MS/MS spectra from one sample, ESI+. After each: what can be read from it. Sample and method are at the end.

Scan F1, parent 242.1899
242.190	100	precursor
226.167	7
225.163	69	C17H21+ (loss of NH3)
197.167	9
181.100	3
170.107	2
152.145	5
141.104	11
129.104	4
113.109	5
112.077	4
86.097	7	C5H12N+
85.041	3
84.082	7	C5H10N+
Annotation: Tentative composition C17H24N+. This scan alone may not settle the call. (p = 0.69). RT = 34 s

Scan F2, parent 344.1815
344.181	97	precursor
341.217	3
326.172	9	C15H24N3O5+ (loss of H2O)
248.129	4
247.128	25	C10H19N2O5+ (loss of C5H7NO)
244.167	7
230.118	7	C14H16NO2+
229.118	39	C10H17N2O4+
228.134	4	C10H18N3O3+
228.104	6
227.103	100	C10H15N2O4+
211.109	3
200.112	4
199.108	67	C9H15N2O3+
183.112	10	C9H15N2O2+
147.112	4	C6H15N2O2+
130.085	3
129.102	7	C6H13N2O+
120.080	3
118.086	5	C5H12NO2+
116.070	4
110.071	12	C5H8N3+
102.055	5	C4H8NO2+
86.096	11	C5H12N+
84.080	10	C5H10N+
84.044	4	C4H6NO+
Annotation: Tentatively Pro-Glu-Val, CC(C)C(NC(=O)C(CCC(=O)O)NC(=O)C1CCCN1)C(=O)O or a related isomer (C15H25N3O6, [M+H]+). (p = 0.63). RT = 40 s.
Chance of each structure for C15H25N3O6 [M+H]+: Pro-Glu-Val, CC(C)C(NC(=O)C(CCC(=O)O)NC(=O)C1CCCN1)C(=O)O 0.63 | something else 0.37

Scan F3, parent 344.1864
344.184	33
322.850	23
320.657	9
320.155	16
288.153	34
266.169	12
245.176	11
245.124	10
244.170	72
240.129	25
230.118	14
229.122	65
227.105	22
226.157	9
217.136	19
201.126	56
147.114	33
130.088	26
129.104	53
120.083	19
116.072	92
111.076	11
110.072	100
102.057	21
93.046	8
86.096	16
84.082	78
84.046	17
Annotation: Tentative composition C20H26NO4+. RT = 33 s

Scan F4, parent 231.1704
231.170	19	precursor
118.087	3
116.071	4	C5H10NO2+
87.099	7
86.096	100	C5H12N+
Annotation: Tentatively H-Ile-Val-OH, CCC(C)C(N)C(=O)NC(C(=O)O)C(C)C or a related isomer (C11H22N2O3, [M+H]+). (p = 0.51). RT = 40 s.
Chance of each structure for C11H22N2O3 [M+H]+: H-Ile-Val-OH, CCC(C)C(N)C(=O)NC(C(=O)O)C(C)C 0.51 | Leucylvaline, CC(C)CC(N)C(=O)NC(C(=O)O)C(C)C 0.06 | something else 0.43

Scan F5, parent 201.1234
201.124	100	precursor
183.115	4
183.071	2
180.111	2
173.127	46	C8H17N2O2+ (loss of CO)
172.090	3
168.083	2
165.130	4
165.057	3
155.119	4
153.102	3	C8H13N2O+ (loss of CH4O2)
148.048	3
143.062	2
136.076	2	C8H10NO+ (loss of CH7NO2)
130.060	7
129.142	2
128.109	8
127.038	3	C6H7O3+ (loss of C3H10N2)
114.089	4
113.108	3	C6H13N2+ (loss of C3H4O3)
110.072	8
107.051	3
101.108	2	C5H13N2+
100.106	2
87.100	4
86.097	45	C5H12N+
85.040	5	C3H5N2O+
84.082	8	C5H10N+
Annotation: Likely formula C9H16N2O3 ([M+H]+, ion C9H17N2O3+). Class: Carboxylic acids and derivatives. (p = 0.82). RT = 40 s.
Chance of each structure for C9H16N2O3 [M+H]+: CC(C)CC1N=C(O)C(CO)N=C1O 0.38 | Cyclo-(Ile-Ser), CCC(C)C1NC(=O)C(CO)NC1=O 0.14 | 2-[[(2S)-2-amino-4-methylpentanoyl]amino]prop-2-enoic acid, C=C(NC(=O)C(N)CC(C)C)C(=O)O (in silico) 0.03 | something else 0.45

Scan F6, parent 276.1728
276.172	26	precursor
262.109	3
259.146	25
175.087	8	C10H11N2O+
136.077	100	C8H10NO+
129.103	5	C6H13N2O+
120.081	10	C8H10N+
119.049	14	C8H7O+
116.071	55	C5H10NO2+
91.055	20	C7H7+
84.081	6	C5H10N+
Annotation: Likely formula C15H21N3O2 ([M+H]+, ion C15H22N3O2+). Class: Carboxylic acids and derivatives. (p = 0.72). RT = 38 s.
Chance of each structure for C15H21N3O2 [M+H]+: 3-(4-aminobutyl)-6-benzylpiperazine-2,5-dione, NCCCCC1NC(=O)C(Cc2ccccc2)NC1=O 0.22 | CC(C)C1(C)N=C(C(N)Cc2ccc(O)cc2)NC1=O 0.06 | something else 0.72

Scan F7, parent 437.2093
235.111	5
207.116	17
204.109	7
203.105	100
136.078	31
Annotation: Tentative formulas, best first: C22H33N2O5S+ (96% of fragment height). RT = 36 s

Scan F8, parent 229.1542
229.154	19	precursor
212.111	8
211.107	100
169.097	17	C8H13N2O2+ (loss of C3H8O)
141.102	40	C7H13N2O+ (loss of C4H8O2)
116.070	15	C5H10NO2+
113.106	12	C6H13N2+
113.034	3
86.096	21	C5H12N+
85.039	9	C3H5N2O+
Annotation: Ion formula C11H21N2O3+; adduct and structure open. (p = 0.98). RT = 42 s

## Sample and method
Acquired on: maXis
This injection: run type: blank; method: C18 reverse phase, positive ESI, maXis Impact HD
Data set: HMP cultures full set
MassIVE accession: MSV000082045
